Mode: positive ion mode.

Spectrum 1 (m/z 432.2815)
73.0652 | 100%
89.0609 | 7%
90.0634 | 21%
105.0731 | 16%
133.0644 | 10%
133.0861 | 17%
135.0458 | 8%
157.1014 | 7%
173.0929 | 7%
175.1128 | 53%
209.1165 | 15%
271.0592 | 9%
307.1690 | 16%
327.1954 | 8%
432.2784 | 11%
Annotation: Small ions: 157.1014 C12H13+, 133.0861 C6H13O3+, 73.0652 C4H9O+. Commonly read as 133.0861 (polyethylene glycol unit), though other structures fit. Observed at 8.8 min.

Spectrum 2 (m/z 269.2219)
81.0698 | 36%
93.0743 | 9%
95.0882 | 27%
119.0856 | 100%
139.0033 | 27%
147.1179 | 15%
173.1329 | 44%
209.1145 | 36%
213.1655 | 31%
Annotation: Small ions: 81.0698 C6H9+. Observed at 8.9 min.

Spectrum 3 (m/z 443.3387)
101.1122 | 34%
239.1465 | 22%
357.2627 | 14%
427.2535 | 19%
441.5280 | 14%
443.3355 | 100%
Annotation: Best ion formula, uncertain: C23H48NaO6+. This ion alone may not settle the call. Observed at 9.0 min.

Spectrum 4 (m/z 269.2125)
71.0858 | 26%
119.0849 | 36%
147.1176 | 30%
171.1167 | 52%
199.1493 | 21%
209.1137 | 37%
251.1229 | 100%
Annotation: Small ions: 71.0858 C5H11+. Observed at 9.0 min.

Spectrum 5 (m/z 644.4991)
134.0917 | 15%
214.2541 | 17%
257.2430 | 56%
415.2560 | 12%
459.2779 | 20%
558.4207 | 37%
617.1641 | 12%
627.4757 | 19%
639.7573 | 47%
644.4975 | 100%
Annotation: Best ion formula, uncertain: C32H70NO11+. The call may need more than this one scan. Observed at 9.1 min.

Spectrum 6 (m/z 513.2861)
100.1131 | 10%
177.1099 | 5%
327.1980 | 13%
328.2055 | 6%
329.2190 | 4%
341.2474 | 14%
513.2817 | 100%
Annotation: Composition C28H42NaO7+; not identified further. This ion alone may not settle the call. Observed at 9.3 min.

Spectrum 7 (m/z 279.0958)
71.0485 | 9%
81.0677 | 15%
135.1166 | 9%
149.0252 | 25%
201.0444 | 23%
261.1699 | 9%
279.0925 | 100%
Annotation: Best ion formula, uncertain: C18H16OP+. Observed at 9.6 min.

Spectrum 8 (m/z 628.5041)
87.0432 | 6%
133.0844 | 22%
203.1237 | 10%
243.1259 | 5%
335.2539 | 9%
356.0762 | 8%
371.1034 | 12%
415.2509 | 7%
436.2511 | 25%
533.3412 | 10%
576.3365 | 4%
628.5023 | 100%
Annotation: Best ion formula, uncertain: C32H70NO10+. Observed at 9.6 min.

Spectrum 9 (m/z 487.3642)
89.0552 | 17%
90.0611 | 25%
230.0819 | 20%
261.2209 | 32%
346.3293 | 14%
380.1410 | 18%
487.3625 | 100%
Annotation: Composition C25H52NaO7+; not identified further. This ion alone may not settle the call. Observed at 9.8 min.

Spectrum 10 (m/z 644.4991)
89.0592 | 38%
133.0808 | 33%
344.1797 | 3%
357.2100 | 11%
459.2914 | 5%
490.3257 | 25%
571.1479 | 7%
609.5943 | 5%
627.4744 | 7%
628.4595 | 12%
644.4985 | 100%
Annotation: Best ion formula, uncertain: C32H70NO11+. Observed at 9.9 min.

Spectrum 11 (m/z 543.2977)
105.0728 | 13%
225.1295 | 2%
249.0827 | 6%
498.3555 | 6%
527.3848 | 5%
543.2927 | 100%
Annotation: Composition C29H44NaO8+; not identified further. This ion alone may not settle the call. Observed at 10.2 min.

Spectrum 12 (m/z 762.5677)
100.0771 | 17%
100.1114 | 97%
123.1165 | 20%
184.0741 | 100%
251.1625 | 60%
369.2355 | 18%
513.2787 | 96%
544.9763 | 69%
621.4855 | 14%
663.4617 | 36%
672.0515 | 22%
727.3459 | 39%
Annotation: Small ions: 123.1165 C9H15+, 100.1114 C6H14N+. Observed at 10.2 min.

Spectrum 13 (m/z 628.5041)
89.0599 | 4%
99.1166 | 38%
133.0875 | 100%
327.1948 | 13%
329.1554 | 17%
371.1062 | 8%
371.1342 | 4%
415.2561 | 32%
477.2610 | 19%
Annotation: Best ion formula, uncertain: C32H70NO10+. Estimated probability 0.69. Observed at 10.2 min.
Fragment ions: 415.2561: C18H39O10+; 99.1166: C7H15+; 89.0599: C4H9O2+

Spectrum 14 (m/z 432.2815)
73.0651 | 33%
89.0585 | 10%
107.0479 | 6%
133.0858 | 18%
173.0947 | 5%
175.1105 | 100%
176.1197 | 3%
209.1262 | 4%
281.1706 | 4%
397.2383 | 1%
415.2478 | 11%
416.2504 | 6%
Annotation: Best ion formula, uncertain: C18H42NO10+. The call may need more than this one scan. Estimated probability 0.57. Observed at 10.5 min.
Fragment ions: 416.2504: C17H38NO10+; 175.1105: C12H15O+; 133.0858: C6H13O3+; 107.0479: C7H7O+; 73.0651: C4H9O+
Possible structures for C18H38O10 [M+NH4]+ (probability): Nonaethylene glycol, OCCOCCOCCOCCOCCOCCOCCOCCOCCO: 0.41; other: 0.59

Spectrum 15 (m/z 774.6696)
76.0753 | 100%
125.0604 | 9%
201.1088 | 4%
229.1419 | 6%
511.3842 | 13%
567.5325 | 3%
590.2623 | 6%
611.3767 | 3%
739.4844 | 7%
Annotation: Small ions: 125.0604 C7H9O2+, 76.0753 C3H10NO+. Observed at 10.6 min.

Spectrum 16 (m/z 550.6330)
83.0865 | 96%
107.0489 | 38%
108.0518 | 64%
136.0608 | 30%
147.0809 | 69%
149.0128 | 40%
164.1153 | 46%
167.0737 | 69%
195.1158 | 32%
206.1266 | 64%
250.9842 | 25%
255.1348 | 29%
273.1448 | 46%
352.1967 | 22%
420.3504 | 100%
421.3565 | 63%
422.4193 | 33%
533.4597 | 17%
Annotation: Best ion formula, uncertain: C38H80N+. Observed at 10.6 min.

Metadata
Instrument: 6560 Q-TOF LC/MS
Study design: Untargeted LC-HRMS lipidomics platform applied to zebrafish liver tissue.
Run type: pooled QC
Dataset: Lipidomics of zebrafish liver tissues
Accession: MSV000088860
